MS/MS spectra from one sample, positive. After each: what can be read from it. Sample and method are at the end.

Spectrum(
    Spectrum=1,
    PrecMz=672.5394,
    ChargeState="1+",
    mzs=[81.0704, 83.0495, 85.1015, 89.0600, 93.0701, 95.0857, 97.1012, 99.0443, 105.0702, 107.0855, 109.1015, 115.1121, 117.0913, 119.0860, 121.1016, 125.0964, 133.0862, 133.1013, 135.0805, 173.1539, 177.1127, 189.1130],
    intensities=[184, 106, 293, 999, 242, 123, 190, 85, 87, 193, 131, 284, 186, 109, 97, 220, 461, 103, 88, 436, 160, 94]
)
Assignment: Best ion formula, uncertain: C38H74NO8+. The call may need more than this one scan. (p = 0.53). tR 410 s.
Peak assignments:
189.1130 C9H17O4+
173.1539 C10H21O2+
133.1013 C10H13+
119.0860 C9H11+
117.0913 C6H13O2+
115.1121 C7H15O+
109.1015 C8H13+
107.0855 C8H11+
105.0702 C8H9+
99.0443 C5H7O2+
97.1012 C7H13+
95.0857 C7H11+
93.0701 C7H9+
85.1015 C6H13+
83.0495 C5H7O+
81.0704 C6H9+
Candidates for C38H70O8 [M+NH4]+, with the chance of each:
CCCCCCCCCCCCCCCCCCc1ccc(OCCOCCOCCOCCOCCOCCOCCO)cc1 (10%)
other (90%)

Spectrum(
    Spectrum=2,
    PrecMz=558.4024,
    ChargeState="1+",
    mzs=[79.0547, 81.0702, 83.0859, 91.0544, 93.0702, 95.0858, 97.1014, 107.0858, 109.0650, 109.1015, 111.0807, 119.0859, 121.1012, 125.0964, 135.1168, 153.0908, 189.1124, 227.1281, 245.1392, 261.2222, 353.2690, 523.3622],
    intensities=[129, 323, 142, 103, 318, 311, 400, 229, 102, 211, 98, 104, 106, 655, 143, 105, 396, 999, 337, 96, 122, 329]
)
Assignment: Best ion formula, uncertain: C30H56NO8+. tR 407 s.
Peak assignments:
523.3622 C30H51O7+ (H2O + NH3 lost)
353.2690 C21H37O4+
261.2222 C18H29O+
245.1392 C12H21O5+
227.1281 C12H19O4+
189.1124 C9H17O4+
153.0908 C9H13O2+
135.1168 C10H15+
119.0859 C9H11+
111.0807 C7H11O+
109.1015 C8H13+
109.0650 C7H9O+
107.0858 C8H11+
97.1014 C7H13+
95.0858 C7H11+
93.0702 C7H9+
91.0544 C7H7+
83.0859 C6H11+
81.0702 C6H9+
79.0547 C6H7+

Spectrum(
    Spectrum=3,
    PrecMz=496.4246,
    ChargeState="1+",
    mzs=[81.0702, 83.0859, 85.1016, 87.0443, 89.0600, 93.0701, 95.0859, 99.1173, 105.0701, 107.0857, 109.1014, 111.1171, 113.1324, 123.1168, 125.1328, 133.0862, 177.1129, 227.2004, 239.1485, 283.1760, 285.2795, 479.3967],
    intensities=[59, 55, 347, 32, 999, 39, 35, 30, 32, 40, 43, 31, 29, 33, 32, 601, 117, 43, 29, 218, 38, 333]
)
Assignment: Ion C26H58NO7+, likely [M+NH4]+ of C26H54O7; structure open. This scan alone may not settle the call. (p = 0.88). tR 409 s.
Peak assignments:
479.3967 C26H55O7+ (NH3 lost)
283.1760 C12H27O7+
227.2004 C14H27O2+
109.1014 C8H13+
107.0857 C8H11+
85.1016 C6H13+
83.0859 C6H11+
81.0702 C6H9+
Candidates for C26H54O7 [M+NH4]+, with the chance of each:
3,6,9,12,15,18-Hexaoxadotriacontan-1-ol, CCCCCCCCCCCCCCOCCOCCOCCOCCOCCOCCO (33%)
other (67%)

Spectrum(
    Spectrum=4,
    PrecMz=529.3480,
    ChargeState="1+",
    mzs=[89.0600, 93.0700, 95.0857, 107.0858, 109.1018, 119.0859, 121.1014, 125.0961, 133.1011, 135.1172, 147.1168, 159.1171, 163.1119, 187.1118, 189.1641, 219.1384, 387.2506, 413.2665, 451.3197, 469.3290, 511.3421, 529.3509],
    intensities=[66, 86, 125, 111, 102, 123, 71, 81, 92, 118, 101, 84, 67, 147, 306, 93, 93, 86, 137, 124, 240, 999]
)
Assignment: Best ion formula, uncertain: C30H50NaO6+. This scan alone may not settle the call. (p = 0.82). tR 414 s.
Peak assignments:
529.3509 C30H50NaO6+ (precursor)
511.3421 C30H48NaO5+ (H2O lost)
469.3290 C28H46NaO4+ (C2H4O2 lost)
413.2665 C24H38NaO4+
387.2506 C22H36NaO4+
219.1384 C14H19O2+
189.1641 C14H21+
187.1118 C13H15O+
163.1119 C11H15O+
159.1171 C12H15+
147.1168 C11H15+
135.1172 C10H15+
133.1011 C10H13+
119.0859 C9H11+
109.1018 C8H13+
107.0858 C8H11+
95.0857 C7H11+
93.0700 C7H9+

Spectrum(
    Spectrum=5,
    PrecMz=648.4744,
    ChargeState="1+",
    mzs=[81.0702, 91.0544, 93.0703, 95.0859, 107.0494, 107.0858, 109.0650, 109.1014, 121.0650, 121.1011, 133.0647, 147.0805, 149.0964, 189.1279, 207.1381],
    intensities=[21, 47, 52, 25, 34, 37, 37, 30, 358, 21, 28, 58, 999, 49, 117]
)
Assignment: Ranked ion formulas (unconfirmed): C40H62N3O4+ (100% of fragment height). By mass alone: 149.0964 C10H13O+, 93.0703 C7H9+. tR 404 s.

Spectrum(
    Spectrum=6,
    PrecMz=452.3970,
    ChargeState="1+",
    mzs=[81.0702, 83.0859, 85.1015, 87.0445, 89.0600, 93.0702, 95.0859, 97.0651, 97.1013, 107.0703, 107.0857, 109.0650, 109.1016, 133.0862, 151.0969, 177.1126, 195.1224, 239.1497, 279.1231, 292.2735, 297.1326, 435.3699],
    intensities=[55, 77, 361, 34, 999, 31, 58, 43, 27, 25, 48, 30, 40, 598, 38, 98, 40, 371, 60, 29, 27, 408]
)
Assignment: Tentatively CCCCCCCCCCCCCCOCCOCCOCCOCCOCCO or a related isomer (C24H50O6, [M+NH4]+). Class: Organooxygen compounds. (p = 0.52). tR 411 s.
Peak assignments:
435.3699 C24H51O6+ (NH3 lost)
239.1497 C10H23O6+
195.1224 C8H19O5+
109.1016 C8H13+
107.0857 C8H11+
97.0651 C6H9O+
95.0859 C7H11+
85.1015 C6H13+
83.0859 C6H11+
81.0702 C6H9+
Candidates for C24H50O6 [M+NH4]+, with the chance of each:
CCCCCCCCCCCCCCOCCOCCOCCOCCOCCO (22%)
other (78%)

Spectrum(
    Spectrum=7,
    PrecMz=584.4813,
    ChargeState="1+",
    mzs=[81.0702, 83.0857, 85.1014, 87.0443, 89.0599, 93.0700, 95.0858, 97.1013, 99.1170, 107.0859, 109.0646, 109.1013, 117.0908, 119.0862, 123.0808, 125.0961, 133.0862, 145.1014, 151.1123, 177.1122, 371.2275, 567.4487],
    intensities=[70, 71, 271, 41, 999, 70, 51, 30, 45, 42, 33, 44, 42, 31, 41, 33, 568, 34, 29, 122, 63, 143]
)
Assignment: By mass alone: 95.0858 C7H11+, 93.0700 C7H9+, 89.0599 C4H9O2+, 85.1014 C6H13+, 83.0857 C6H11+, 81.0702 C6H9+. Often a marker: 89.0599 (polyethylene glycol unit); isomers are possible. tR 407 s.

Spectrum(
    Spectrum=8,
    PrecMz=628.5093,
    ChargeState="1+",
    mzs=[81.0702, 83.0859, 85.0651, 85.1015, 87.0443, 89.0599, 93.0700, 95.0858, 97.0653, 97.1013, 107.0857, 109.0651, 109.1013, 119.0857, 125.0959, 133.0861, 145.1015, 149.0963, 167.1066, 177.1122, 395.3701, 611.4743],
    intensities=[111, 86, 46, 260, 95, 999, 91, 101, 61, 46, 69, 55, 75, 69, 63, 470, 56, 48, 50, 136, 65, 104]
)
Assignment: By mass alone: 145.1015 C11H13+, 119.0857 C9H11+, 109.1013 C8H13+, 109.0651 C7H9O+, 107.0857 C8H11+, 97.0653 C6H9O+, 95.0858 C7H11+, 93.0700 C7H9+, 89.0599 C4H9O2+, 87.0443 C4H7O2+, 85.1015 C6H13+, 83.0859 C6H11+, 81.0702 C6H9+. Often a marker: 89.0599 (polyethylene glycol unit); isomers are possible. tR 407 s.

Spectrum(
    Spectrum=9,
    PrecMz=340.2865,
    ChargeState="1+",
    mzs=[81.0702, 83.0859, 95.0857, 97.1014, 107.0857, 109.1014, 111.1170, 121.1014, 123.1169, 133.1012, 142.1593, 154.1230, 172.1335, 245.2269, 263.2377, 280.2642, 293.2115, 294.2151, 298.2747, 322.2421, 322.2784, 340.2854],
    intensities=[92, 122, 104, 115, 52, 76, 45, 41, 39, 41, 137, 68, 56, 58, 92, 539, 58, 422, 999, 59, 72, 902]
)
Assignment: Best ion formula, uncertain: C20H38NO3+. (p = 0.79). tR 405 s.
Peak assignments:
340.2854 C20H38NO3+ (precursor)
298.2747 C18H36NO2+ (C2H2O lost)
280.2642 C18H34NO+ (C2H4O2 lost)
263.2377 C18H31O+ (C2H7NO2 lost)
245.2269 C18H29+ (C2H9NO3 lost)
172.1335 C9H18NO2+
154.1230 C9H16NO+
142.1593 C9H20N+
133.1012 C10H13+
111.1170 C8H15+
109.1014 C8H13+
107.0857 C8H11+
97.1014 C7H13+
95.0857 C7H11+
83.0859 C6H11+
81.0702 C6H9+

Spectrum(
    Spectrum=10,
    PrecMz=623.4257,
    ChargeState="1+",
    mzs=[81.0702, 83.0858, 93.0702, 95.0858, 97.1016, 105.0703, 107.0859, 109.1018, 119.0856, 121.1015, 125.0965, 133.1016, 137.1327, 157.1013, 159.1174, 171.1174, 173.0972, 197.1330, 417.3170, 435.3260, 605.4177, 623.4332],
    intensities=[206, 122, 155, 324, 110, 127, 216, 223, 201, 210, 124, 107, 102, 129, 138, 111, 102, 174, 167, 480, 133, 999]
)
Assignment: By mass alone: 171.1174 C13H15+, 159.1174 C12H15+, 157.1013 C12H13+, 137.1327 C10H17+, 133.1016 C10H13+, 119.0856 C9H11+, 109.1018 C8H13+, 107.0859 C8H11+, 105.0703 C8H9+, 97.1016 C7H13+, 95.0858 C7H11+, 93.0702 C7H9+, 83.0858 C6H11+, 81.0702 C6H9+. tR 413 s.

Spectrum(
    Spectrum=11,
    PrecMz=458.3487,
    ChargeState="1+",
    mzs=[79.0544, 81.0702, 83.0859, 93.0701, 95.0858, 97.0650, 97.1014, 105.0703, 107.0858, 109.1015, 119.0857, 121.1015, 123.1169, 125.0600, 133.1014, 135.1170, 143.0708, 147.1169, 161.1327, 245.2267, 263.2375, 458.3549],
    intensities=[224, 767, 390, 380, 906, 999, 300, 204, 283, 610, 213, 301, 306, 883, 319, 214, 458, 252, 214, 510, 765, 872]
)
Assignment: Ranked ion formulas (unconfirmed): C25H48NO6+ (100% of fragment height). Under C25H48NO6+: peaks explained: 263.2375 C18H31O+, 245.2267 C18H29+, 161.1327 C12H17+, 147.1169 C11H15+, 143.0708 C7H11O3+, 135.1170 C10H15+, 133.1014 C10H13+, 125.0600 C7H9O2+, 123.1169 C9H15+, 119.0857 C9H11+, 109.1015 C8H13+, 107.0858 C8H11+, 105.0703 C8H9+, 97.1014 C7H13+, 97.0650 C6H9O+, 95.0858 C7H11+, 93.0701 C7H9+, 83.0859 C6H11+, 81.0702 C6H9+, 79.0544 C6H7+. tR 415 s.

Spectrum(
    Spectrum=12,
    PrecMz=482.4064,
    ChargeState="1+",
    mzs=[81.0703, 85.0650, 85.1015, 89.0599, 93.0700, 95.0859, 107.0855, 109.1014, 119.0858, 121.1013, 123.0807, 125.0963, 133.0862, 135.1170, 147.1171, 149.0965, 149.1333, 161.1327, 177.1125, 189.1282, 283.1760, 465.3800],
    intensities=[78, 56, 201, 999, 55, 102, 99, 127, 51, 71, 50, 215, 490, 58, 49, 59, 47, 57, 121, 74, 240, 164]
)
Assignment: Ion C25H56NO7+, likely [M+NH4]+ of C25H52O7; structure open. This scan alone may not settle the call. (p = 0.93). tR 406 s.
Peak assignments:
465.3800 C25H53O7+ (NH3 lost)
283.1760 C12H27O7+
189.1282 C13H17O+
161.1327 C12H17+
149.1333 C11H17+
149.0965 C10H13O+
147.1171 C11H15+
135.1170 C10H15+
119.0858 C9H11+
109.1014 C8H13+
107.0855 C8H11+
95.0859 C7H11+
93.0700 C7H9+
85.1015 C6H13+
85.0650 C5H9O+
81.0703 C6H9+
Candidates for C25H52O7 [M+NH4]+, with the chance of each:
CCCCCCCCCCCCCOCCOCCOCCOCCOCCOCCO (30%)
CC(C)CCCCCCCCCCOCCOCCOCCOCCOCCOCCO (11%)
other (59%)

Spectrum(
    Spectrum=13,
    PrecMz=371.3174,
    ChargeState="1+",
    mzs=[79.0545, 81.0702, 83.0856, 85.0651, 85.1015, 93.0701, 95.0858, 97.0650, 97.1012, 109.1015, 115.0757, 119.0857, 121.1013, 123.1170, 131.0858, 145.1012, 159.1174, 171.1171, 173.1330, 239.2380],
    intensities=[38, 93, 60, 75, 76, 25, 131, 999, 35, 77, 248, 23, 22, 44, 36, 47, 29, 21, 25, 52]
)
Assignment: Best ion formula, uncertain: C22H43O4+. Another ion of the same compound would help confirm this. (p = 0.85). tR 426 s.
Peak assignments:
239.2380 C16H31O+
145.1012 C11H13+
123.1170 C9H15+
115.0757 C6H11O2+
109.1015 C8H13+
97.0650 C6H9O+
95.0858 C7H11+
85.1015 C6H13+
85.0651 C5H9O+
83.0856 C6H11+
81.0702 C6H9+

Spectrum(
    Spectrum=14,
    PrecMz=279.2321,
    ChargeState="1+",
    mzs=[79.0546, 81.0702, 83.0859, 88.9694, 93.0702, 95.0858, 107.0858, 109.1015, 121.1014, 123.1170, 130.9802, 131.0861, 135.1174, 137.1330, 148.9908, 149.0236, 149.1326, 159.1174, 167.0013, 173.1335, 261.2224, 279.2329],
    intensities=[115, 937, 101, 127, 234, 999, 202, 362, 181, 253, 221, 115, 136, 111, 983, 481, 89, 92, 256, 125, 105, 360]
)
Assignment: Likely the lipid FA 18:3 (C18H30O2, [M+H]+). (p = 0.80). tR 425 s.
Peak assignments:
279.2329 C18H31O2+ (precursor)
261.2224 C18H29O+ (H2O lost)
149.1326 C11H17+
137.1330 C10H17+
135.1174 C10H15+
131.0861 C10H11+
123.1170 C9H15+
109.1015 C8H13+
107.0858 C8H11+
95.0858 C7H11+
93.0702 C7H9+
83.0859 C6H11+
81.0702 C6H9+
79.0546 C6H7+

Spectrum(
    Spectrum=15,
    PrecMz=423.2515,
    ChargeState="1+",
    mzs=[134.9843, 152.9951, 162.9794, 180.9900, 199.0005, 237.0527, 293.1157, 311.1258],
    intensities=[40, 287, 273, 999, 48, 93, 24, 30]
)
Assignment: Tentatively dibutyl 2-dibutoxyphosphorylbutanedioate, CCCCOC(=O)CC(C(=O)OCCCC)P(=O)(OCCCC)OCCCC (C20H39O7P, [M+H]+). Class: Organic phosphonic acids and derivatives. (p = 0.64). tR 405 s.
Peak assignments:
237.0527 C8H14O6P+
199.0005 C4H8O7P+
180.9900 C4H6O6P+
162.9794 C4H4O5P+
152.9951 C3H6O5P+
Candidates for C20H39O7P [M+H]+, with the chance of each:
dibutyl 2-dibutoxyphosphorylbutanedioate, CCCCOC(=O)CC(C(=O)OCCCC)P(=O)(OCCCC)OCCCC (64%)
other (36%)

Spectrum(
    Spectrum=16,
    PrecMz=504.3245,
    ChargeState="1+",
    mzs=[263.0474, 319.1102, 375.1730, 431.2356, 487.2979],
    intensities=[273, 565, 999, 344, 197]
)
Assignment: Tentatively CC(C)(C)c1cc2c(c(C(C)(C)C)c1)OP(=O)(O)Oc1c(cc(C(C)(C)C)cc1C(C)(C)C)C2 (C29H43O4P, [M+NH4]+). (p = 0.63). tR 414 s.
Peak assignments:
487.2979 C29H44O4P+ (NH3 lost)
431.2356 C25H36O4P+ (C4H11N lost)
375.1730 C21H28O4P+
319.1102 C17H20O4P+
263.0474 C13H12O4P+
Candidates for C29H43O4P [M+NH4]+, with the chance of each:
CC(C)(C)c1cc2c(c(C(C)(C)C)c1)OP(=O)(O)Oc1c(cc(C(C)(C)C)cc1C(C)(C)C)C2 (63%)
other (37%)

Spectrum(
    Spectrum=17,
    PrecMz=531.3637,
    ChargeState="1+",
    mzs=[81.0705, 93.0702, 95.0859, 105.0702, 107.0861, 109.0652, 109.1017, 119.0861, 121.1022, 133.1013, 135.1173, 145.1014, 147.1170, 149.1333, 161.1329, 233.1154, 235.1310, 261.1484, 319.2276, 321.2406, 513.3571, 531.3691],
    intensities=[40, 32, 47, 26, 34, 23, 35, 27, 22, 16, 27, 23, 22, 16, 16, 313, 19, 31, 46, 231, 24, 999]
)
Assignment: Best ion formula, uncertain: C30H52NaO6+. This scan alone may not settle the call. (p = 0.86). tR 419 s.
Peak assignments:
531.3691 C30H52NaO6+ (precursor)
513.3571 C30H50NaO5+ (H2O lost)
321.2406 C18H34NaO3+
319.2276 C20H31O3+
261.1484 C16H21O3+
235.1310 C12H20NaO3+
233.1154 C12H18NaO3+
161.1329 C12H17+
149.1333 C11H17+
147.1170 C11H15+
145.1014 C11H13+
135.1173 C10H15+
133.1013 C10H13+
119.0861 C9H11+
109.1017 C8H13+
109.0652 C7H9O+
107.0861 C8H11+
105.0702 C8H9+
95.0859 C7H11+
93.0702 C7H9+
81.0705 C6H9+

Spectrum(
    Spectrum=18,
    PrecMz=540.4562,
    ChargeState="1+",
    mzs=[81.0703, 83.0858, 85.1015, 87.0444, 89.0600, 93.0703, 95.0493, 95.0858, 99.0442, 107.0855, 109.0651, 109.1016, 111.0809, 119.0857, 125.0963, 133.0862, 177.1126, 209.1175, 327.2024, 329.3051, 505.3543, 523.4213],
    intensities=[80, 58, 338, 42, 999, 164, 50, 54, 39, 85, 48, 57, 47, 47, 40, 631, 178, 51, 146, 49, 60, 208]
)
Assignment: By mass alone: 133.0862 C6H13O3+, 109.1016 C8H13+, 107.0855 C8H11+, 95.0858 C7H11+, 93.0703 C7H9+, 89.0600 C4H9O2+, 85.1015 C6H13+, 83.0858 C6H11+, 81.0703 C6H9+. Often a marker: 133.0862 (polyethylene glycol unit), 89.0600 (polyethylene glycol unit); isomers are possible. tR 409 s.

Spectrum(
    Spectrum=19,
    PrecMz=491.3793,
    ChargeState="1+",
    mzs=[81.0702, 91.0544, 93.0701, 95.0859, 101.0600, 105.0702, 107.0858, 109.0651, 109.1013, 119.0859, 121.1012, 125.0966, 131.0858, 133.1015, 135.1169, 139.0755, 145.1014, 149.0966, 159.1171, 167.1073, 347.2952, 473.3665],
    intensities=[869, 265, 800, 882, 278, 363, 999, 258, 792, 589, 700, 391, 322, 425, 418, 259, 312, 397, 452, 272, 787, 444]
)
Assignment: Ranked ion formulas (unconfirmed): C29H52N2O2P+ (100% of fragment height). By mass alone: 159.1171 C12H15+, 149.0966 C10H13O+, 145.1014 C11H13+, 135.1169 C10H15+, 133.1015 C10H13+, 131.0858 C10H11+, 119.0859 C9H11+, 109.1013 C8H13+, 109.0651 C7H9O+, 107.0858 C8H11+, 105.0702 C8H9+, 101.0600 C5H9O2+, 95.0859 C7H11+, 93.0701 C7H9+, 91.0544 C7H7+, 81.0702 C6H9+. Often a marker: 91.0544 (benzyl or tropylium); isomers are possible. tR 426 s.

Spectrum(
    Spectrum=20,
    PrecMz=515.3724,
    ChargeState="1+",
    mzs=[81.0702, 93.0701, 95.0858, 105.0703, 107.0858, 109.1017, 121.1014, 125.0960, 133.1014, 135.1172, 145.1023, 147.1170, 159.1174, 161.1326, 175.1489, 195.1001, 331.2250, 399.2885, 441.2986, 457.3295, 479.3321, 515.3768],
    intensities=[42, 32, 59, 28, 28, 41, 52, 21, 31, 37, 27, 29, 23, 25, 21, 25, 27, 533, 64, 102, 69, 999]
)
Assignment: Ranked ion formulas (unconfirmed): C30H52NaO5+ (94% of fragment height). By mass alone: 147.1170 C11H15+, 145.1023 C11H13+, 135.1172 C10H15+, 133.1014 C10H13+, 109.1017 C8H13+, 107.0858 C8H11+, 105.0703 C8H9+, 95.0858 C7H11+, 93.0701 C7H9+, 81.0702 C6H9+. tR 410 s.

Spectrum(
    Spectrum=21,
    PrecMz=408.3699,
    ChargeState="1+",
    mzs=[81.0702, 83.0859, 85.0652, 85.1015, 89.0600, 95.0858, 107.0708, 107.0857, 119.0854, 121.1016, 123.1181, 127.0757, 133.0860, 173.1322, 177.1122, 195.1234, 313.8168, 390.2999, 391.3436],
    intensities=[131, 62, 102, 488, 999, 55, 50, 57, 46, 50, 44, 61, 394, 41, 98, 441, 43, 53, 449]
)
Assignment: Tentatively 2-[2-[2-(2-tetradecoxyethoxy)ethoxy]ethoxy]ethanol, CCCCCCCCCCCCCCOCCOCCOCCOCCO or a related isomer (C22H46O5, [M+NH4]+). Class: Organooxygen compounds. (p = 0.66). tR 411 s.
Peak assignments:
391.3436 C22H47O5+ (NH3 lost)
195.1234 C8H19O5+
173.1322 C13H17+
127.0757 C7H11O2+
123.1181 C9H15+
119.0854 C9H11+
107.0857 C8H11+
107.0708 C4H11O3+
95.0858 C7H11+
85.1015 C6H13+
85.0652 C5H9O+
83.0859 C6H11+
81.0702 C6H9+
Candidates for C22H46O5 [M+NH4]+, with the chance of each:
2-[2-[2-(2-tetradecoxyethoxy)ethoxy]ethoxy]ethanol, CCCCCCCCCCCCCCOCCOCCOCCOCCO (66%)
other (34%)

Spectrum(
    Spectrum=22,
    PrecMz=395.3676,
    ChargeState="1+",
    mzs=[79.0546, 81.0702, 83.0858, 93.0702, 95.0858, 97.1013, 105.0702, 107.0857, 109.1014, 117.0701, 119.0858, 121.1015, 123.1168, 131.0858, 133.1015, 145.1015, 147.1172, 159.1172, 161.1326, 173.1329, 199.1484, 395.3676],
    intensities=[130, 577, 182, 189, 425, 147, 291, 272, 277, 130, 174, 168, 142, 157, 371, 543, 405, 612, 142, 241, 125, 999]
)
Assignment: Ion C29H47+, likely [M+H-2H2O]+ of C29H50O2; structure open. Class: Steroids and steroid derivatives. (p = 0.85). tR 425 s.
Peak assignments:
395.3676 C29H47+ (precursor)
199.1484 C15H19+
173.1329 C13H17+
161.1326 C12H17+
159.1172 C12H15+
147.1172 C11H15+
145.1015 C11H13+
133.1015 C10H13+
131.0858 C10H11+
123.1168 C9H15+
119.0858 C9H11+
117.0701 C9H9+
109.1014 C8H13+
107.0857 C8H11+
105.0702 C8H9+
97.1013 C7H13+
95.0858 C7H11+
93.0702 C7H9+
83.0858 C6H11+
81.0702 C6H9+
79.0546 C6H7+

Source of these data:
Study organism: Homo sapiens
Mass spectrometer: Q Exactive
Preparation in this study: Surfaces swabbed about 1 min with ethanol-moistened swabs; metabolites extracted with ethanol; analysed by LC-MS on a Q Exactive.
Material: surface swab
Setting: house
Extract: ethanol
Title: Homechem LCMS data
Keywords: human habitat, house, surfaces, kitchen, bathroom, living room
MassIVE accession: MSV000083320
